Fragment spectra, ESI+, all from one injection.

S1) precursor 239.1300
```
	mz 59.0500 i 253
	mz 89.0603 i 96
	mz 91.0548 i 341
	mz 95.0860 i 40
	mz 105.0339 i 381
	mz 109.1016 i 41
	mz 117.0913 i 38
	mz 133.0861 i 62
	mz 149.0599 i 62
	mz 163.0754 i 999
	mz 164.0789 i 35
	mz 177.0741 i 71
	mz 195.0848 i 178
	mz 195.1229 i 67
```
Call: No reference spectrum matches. No formula scored well. Fragments with one fitting formula: 133.0861 C6H13O3+, 91.0548 C7H7+, 89.0603 C4H9O2+. Possible markers: 91.0548 (benzyl or tropylium). RT 1314 s.

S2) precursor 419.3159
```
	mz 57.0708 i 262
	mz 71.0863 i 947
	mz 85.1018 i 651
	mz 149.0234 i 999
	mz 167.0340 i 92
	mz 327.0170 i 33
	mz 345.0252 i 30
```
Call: Likely formula C26H42O4 ([M+H]+, ion C26H43O4+). RT 1316 s.
Peaks:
- 57.0708: C4H9+
- 71.0863: C5H11+
- 85.1018: C6H13+
- 149.0234: C8H5O3+
- 167.0340: C8H7O4+
Structure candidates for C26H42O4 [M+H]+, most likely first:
- 30% Diisononyl phthalate, CC(C)CCCCCCOC(=O)c1ccccc1C(=O)OCCCCCCC(C)C
- 5% Bis(3,5,5-trimethylhexyl) phthalate, CC(CCOC(=O)c1ccccc1C(=O)OCCC(C)CC(C)(C)C)CC(C)(C)C
- 3% bis(2,4-dimethylheptyl) benzene-1,2-dicarboxylate, CCCC(C)CC(C)COC(=O)c1ccccc1C(=O)OCC(C)CC(C)CCC
- 62% not listed

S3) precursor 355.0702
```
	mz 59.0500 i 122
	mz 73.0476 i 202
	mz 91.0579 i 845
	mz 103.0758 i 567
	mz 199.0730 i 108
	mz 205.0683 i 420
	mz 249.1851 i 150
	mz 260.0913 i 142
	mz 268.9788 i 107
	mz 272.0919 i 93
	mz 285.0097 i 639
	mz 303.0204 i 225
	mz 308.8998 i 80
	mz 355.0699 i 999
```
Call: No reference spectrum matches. No formula scored well. Fragments with one fitting formula: 103.0758 C5H11O2+. RT 1318 s.

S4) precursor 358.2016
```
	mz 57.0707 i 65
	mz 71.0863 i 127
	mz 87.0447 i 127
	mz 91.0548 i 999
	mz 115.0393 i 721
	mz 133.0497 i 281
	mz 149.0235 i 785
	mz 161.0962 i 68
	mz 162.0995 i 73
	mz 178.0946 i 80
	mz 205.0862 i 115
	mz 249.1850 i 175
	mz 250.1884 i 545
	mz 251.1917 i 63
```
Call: Likely formula C21H24O4 ([M+NH4]+, ion C21H28NO4+). RT 1323 s.
Peaks:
- 57.0707: C4H9+
- 71.0863: C5H11+
- 87.0447: C4H7O2+
- 91.0548: C7H7+
- 115.0393: C5H7O3+
- 133.0497: C5H9O4+
- 149.0235: C8H5O3+
- 161.0962: C11H13O+
- 205.0862: C12H13O3+
- 249.1850: C16H25O2+

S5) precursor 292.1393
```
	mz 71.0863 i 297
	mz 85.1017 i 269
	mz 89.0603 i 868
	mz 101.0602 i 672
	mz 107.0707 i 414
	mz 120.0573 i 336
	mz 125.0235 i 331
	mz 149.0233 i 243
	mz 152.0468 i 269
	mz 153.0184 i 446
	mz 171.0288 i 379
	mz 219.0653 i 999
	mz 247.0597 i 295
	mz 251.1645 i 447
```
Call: Ion formula probably C12H22NO7+. RT 1329 s.
Peaks:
- 71.0863: C5H11+
- 85.1017: C6H13+
- 89.0603: C4H9O2+
- 101.0602: C5H9O2+
- 107.0707: C4H11O3+
- 120.0573: C8H8O+•
- 125.0235: C6H5O3+
- 149.0233: C8H5O3+
- 152.0468: C8H8O3+•
- 153.0184: C7H5O4+

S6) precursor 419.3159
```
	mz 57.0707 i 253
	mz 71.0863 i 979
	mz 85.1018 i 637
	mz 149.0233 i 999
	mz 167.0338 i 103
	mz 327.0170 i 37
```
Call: Likely formula C26H42O4 ([M+H]+, ion C26H43O4+). RT 1332 s.
Peaks:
- 57.0707: C4H9+
- 71.0863: C5H11+
- 85.1018: C6H13+
- 149.0233: C8H5O3+
- 167.0338: C8H7O4+
Structure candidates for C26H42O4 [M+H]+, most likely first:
- 30% Diisononyl phthalate, CC(C)CCCCCCOC(=O)c1ccccc1C(=O)OCCCCCCC(C)C
- 5% Bis(3,5,5-trimethylhexyl) phthalate, CC(CCOC(=O)c1ccccc1C(=O)OCCC(C)CC(C)(C)C)CC(C)(C)C
- 3% bis(2,4-dimethylheptyl) benzene-1,2-dicarboxylate, CCCC(C)CC(C)COC(=O)c1ccccc1C(=O)OCC(C)CC(C)CCC
- 62% not listed

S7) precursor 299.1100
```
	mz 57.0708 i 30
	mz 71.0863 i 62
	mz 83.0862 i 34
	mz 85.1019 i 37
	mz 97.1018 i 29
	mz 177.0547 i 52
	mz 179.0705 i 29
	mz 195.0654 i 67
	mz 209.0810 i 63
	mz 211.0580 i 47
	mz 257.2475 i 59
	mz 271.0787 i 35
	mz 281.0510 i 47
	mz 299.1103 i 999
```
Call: [M+Na]+ of C12H20O7; a weak lead is Triethyl citrate, CCOC(=O)CC(O)(CC(=O)OCC)C(=O)OCC or something close to it. RT 1333 s.
Peaks:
- 57.0708: C4H9+
- 71.0863: C5H11+
- 83.0862: C6H11+
- 85.1019: C6H13+
- 97.1018: C7H13+
- 177.0547: C10H9O3+
- 179.0705: C10H11O3+
- 195.0654: C10H11O4+
- 209.0810: C11H13O4+ (CH7NaO3 lost)
- 211.0580: C8H12NaO5+ (C4H8O2 lost)
- 299.1103: precursor
Structure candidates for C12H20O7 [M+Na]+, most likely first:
- 12% Triethyl citrate, CCOC(=O)CC(O)(CC(=O)OCC)C(=O)OCC
- 88% not listed

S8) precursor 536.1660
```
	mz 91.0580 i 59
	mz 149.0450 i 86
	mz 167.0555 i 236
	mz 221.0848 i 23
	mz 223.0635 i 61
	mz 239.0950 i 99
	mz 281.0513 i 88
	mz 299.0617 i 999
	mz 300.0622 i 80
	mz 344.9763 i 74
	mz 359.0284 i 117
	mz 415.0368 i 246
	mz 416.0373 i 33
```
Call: Likely siloxane background ion. RT 1338 s.

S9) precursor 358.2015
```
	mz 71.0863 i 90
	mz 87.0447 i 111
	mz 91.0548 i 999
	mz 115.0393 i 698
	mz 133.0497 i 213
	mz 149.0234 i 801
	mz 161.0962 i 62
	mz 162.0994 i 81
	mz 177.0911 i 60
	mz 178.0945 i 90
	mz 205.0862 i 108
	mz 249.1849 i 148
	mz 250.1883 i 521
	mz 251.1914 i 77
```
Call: Likely formula C21H24O4 ([M+NH4]+, ion C21H28NO4+). RT 1339 s.
Peaks:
- 71.0863: C5H11+
- 87.0447: C4H7O2+
- 91.0548: C7H7+
- 115.0393: C5H7O3+
- 133.0497: C5H9O4+
- 149.0234: C8H5O3+
- 161.0962: C11H13O+
- 177.0911: C11H13O2+
- 205.0862: C12H13O3+
- 249.1849: C16H25O2+

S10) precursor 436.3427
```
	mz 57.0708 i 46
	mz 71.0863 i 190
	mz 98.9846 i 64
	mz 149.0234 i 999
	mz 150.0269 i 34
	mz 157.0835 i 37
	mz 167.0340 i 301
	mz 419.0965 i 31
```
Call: Likely formula C26H42O4 ([M+NH4]+, ion C26H46NO4+). RT 1339 s.
Peaks:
- 57.0708: C4H9+
- 71.0863: C5H11+
- 149.0234: C8H5O3+
- 167.0340: C8H7O4+
Structure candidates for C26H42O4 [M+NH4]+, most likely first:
- 11% Dinonyl phthalate, CCCCCCCCCOC(=O)c1ccccc1C(=O)OCCCCCCCCC
- 5% Octyl decyl phthalate, CCCCCCCCCCOC(=O)c1ccccc1C(=O)OCCCCCCCC
- 4% 1-O-heptyl 2-O-undecyl benzene-1,2-dicarboxylate, CCCCCCCCCCCOC(=O)c1ccccc1C(=O)OCCCCCCC
- 3% bis(2-ethylheptyl) benzene-1,2-dicarboxylate, CCCCCC(CC)COC(=O)c1ccccc1C(=O)OCC(CC)CCCCC
- 77% not listed

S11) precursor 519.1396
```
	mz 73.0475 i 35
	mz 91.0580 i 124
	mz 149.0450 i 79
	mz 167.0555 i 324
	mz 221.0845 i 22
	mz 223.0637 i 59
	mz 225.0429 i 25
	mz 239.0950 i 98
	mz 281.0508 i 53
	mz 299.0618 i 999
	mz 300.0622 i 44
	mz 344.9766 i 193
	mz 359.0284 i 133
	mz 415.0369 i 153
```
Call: Likely siloxane background ion. RT 1340 s.

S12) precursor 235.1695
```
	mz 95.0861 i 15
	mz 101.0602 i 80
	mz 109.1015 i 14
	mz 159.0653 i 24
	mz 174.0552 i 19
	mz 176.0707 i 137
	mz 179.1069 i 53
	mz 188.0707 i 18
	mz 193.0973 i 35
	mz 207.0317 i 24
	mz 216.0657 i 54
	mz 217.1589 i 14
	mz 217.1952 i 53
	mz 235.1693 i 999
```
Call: Likely formula C15H22O2 ([M+H]+, ion C15H23O2+). RT 1342 s.

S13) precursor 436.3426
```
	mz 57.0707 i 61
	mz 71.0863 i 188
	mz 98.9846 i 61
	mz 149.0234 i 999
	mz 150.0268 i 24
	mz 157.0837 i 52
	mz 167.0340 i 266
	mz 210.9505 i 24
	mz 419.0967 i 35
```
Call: Likely formula C26H42O4 ([M+NH4]+, ion C26H46NO4+). RT 1355 s.
Peaks:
- 57.0707: C4H9+
- 71.0863: C5H11+
- 149.0234: C8H5O3+
- 167.0340: C8H7O4+
Structure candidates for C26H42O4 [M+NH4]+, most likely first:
- 11% Dinonyl phthalate, CCCCCCCCCOC(=O)c1ccccc1C(=O)OCCCCCCCCC
- 5% Octyl decyl phthalate, CCCCCCCCCCOC(=O)c1ccccc1C(=O)OCCCCCCCC
- 4% 1-O-heptyl 2-O-undecyl benzene-1,2-dicarboxylate, CCCCCCCCCCCOC(=O)c1ccccc1C(=O)OCCCCCCC
- 3% bis(2-ethylheptyl) benzene-1,2-dicarboxylate, CCCCCC(CC)COC(=O)c1ccccc1C(=O)OCC(CC)CCCCC
- 77% not listed

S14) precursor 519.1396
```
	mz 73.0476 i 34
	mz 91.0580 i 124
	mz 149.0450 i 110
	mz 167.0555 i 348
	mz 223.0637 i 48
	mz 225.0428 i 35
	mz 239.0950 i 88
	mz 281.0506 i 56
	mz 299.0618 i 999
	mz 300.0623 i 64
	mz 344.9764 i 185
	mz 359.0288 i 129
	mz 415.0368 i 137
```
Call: Likely siloxane background ion. RT 1356 s.

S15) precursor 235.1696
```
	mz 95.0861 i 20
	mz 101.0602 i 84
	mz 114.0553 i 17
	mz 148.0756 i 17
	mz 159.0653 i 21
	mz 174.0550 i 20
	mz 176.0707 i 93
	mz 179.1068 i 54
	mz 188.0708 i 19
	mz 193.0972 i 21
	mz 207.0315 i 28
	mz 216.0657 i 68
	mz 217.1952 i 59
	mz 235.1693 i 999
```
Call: Ion formula probably C15H23O2+. RT 1357 s.

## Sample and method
Organism: Aspergillus nidulans
Instrument: Q Exactive
Preparation in this study: Organic solvent extracts of fungal cultures analysed by LC-MS/MS on a Q Exactive.
Genotype: rpdA knockdown
Extract: organic solvent extract
Strain: FGSC A4
Title: Effect of HDAC inhibition on metabolome of Aspergillus nidulans and discovery of many aspercryptins
